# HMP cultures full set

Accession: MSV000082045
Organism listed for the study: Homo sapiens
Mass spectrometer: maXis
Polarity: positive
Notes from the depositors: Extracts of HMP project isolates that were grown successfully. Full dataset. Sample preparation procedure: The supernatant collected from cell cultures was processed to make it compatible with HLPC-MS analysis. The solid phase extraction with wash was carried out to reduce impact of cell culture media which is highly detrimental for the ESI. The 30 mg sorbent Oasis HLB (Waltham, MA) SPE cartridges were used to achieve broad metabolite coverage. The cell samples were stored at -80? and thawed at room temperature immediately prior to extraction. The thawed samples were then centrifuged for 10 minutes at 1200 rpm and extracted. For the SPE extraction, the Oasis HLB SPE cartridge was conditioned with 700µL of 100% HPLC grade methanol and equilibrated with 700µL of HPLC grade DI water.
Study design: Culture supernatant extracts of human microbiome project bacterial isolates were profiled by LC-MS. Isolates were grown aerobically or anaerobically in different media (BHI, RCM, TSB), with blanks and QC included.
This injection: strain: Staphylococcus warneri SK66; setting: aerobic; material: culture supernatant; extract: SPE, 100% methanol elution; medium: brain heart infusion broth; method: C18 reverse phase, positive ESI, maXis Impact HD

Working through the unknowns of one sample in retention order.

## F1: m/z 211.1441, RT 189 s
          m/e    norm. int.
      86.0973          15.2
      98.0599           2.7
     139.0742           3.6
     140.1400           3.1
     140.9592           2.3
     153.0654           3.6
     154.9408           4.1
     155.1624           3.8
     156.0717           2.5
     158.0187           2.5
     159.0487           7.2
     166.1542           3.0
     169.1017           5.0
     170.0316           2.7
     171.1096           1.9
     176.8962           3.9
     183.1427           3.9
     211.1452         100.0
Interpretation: Likely formula C11H18N2O2 ([M+H]+, ion C11H19N2O2+).

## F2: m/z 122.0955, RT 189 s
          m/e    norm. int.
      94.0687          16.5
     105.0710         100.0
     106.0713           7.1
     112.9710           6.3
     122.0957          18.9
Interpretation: Best ion formula, uncertain: C8H12N+. This scan alone may not settle the call.

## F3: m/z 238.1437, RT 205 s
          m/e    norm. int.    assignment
      91.0554           4.4
     109.0635          13.3 C7H9O+ (C6H11NO2 lost)
     115.0591           4.7
     136.1129          18.0 C9H14N+ (C4H6O3 lost)
     138.0681           5.9
     138.1010           4.9
     148.0752          15.2 C9H10NO+ (C4H10O2 lost)
     149.0842           4.9
     178.1223         100.0 C11H16NO+ (C2H4O2 lost)
     179.1251           7.4
     238.1438          97.9 C13H20NO3+ precursor
Interpretation: Likely formula C13H19NO3 ([M+H]+, ion C13H20NO3+).

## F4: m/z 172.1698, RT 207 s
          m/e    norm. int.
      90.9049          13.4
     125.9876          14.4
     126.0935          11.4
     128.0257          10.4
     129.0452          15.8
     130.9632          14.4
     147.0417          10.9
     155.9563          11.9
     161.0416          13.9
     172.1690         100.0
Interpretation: Best ion formula, uncertain: C10H22NO+.

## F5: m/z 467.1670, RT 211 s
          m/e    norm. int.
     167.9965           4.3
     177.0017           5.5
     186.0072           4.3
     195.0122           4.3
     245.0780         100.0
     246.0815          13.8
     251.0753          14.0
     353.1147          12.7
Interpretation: Likely metal adduct ion.

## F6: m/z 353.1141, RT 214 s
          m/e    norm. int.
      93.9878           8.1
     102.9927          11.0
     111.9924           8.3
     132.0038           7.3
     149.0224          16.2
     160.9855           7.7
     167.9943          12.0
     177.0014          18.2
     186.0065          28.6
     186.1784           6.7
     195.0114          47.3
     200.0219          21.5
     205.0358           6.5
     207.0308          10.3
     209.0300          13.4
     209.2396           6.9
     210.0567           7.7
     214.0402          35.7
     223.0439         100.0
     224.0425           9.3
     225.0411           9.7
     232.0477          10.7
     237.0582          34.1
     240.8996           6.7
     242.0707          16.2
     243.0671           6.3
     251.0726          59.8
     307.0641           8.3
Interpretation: Reads as calcium adduct ion (CaC15H23NO6+).

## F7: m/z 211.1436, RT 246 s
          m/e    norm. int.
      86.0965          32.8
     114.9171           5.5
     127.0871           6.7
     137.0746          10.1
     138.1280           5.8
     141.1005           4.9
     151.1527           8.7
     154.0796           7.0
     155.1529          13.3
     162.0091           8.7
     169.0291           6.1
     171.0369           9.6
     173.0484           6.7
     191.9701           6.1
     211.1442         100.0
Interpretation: Likely formula C11H18N2O2 ([M+H]+, ion C11H19N2O2+).

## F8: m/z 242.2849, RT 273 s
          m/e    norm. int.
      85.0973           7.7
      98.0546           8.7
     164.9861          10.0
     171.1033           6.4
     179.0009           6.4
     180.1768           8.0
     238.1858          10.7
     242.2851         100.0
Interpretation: Best ion formula, uncertain: C16H36N+.

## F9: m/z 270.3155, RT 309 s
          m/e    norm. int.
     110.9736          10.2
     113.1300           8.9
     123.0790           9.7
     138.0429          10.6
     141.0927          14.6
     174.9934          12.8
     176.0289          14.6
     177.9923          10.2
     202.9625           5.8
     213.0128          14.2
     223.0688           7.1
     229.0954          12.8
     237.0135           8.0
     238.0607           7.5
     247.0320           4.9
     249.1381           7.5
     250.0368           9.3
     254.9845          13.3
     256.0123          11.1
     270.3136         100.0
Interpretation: Best ion formula, uncertain: C18H40N+. Much of the strong signal is not assigned to this ion.

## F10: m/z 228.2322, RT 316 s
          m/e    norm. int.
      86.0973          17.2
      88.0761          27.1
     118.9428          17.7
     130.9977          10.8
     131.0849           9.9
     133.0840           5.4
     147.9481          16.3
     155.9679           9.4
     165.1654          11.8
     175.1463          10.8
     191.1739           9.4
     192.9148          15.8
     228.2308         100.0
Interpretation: Likely formula C14H29NO ([M+H]+, ion C14H30NO+).

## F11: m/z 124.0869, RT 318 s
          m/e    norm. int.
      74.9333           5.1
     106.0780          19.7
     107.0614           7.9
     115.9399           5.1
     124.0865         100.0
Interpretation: Likely formula C6H9N3 ([M+H]+, ion C6H10N3+).

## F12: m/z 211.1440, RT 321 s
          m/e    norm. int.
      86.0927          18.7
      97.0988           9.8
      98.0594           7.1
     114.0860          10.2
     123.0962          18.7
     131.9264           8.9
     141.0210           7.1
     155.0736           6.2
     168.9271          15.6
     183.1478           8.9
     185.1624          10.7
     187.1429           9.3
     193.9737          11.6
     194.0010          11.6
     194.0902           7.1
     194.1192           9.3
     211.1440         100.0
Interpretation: Likely formula C11H18N2O2 ([M+H]+, ion C11H19N2O2+).

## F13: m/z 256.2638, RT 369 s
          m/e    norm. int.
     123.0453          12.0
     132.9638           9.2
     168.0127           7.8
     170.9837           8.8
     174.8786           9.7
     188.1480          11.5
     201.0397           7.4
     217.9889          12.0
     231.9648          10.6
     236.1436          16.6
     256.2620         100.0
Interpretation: Best ion formula, uncertain: C16H34NO+.

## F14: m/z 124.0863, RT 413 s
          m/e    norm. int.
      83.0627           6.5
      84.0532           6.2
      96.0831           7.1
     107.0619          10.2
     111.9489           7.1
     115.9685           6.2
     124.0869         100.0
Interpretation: Best ion formula, uncertain: C6H10N3+.

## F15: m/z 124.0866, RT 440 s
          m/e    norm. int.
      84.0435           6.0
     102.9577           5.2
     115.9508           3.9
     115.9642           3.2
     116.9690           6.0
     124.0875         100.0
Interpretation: Best ion formula, uncertain: C6H10N3+.

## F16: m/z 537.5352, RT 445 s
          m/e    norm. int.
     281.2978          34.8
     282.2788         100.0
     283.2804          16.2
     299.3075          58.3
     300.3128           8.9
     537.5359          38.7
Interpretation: The ion is C34H69N2O2+. This scan alone may not settle the call.

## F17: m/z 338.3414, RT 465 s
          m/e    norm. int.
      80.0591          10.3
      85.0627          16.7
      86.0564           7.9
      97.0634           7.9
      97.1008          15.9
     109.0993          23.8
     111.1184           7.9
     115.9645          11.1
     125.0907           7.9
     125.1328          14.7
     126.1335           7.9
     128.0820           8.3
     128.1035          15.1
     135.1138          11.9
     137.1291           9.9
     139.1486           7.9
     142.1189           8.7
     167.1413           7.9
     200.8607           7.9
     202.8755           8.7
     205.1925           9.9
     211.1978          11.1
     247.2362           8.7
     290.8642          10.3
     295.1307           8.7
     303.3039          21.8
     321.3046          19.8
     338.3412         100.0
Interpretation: Best ion formula, uncertain: C22H44NO+.

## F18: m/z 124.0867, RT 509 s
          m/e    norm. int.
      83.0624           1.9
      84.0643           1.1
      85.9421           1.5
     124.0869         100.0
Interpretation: The ion is C6H10N3+.

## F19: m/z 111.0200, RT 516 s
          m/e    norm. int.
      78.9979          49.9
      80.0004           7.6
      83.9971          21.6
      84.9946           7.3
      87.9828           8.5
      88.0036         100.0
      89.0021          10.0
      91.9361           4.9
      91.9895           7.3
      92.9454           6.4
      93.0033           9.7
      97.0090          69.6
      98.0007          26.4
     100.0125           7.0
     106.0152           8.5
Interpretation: Best ion formula, uncertain: C2H8O3P+. This scan alone may not settle the call. Much of the strong signal is not assigned to this ion.
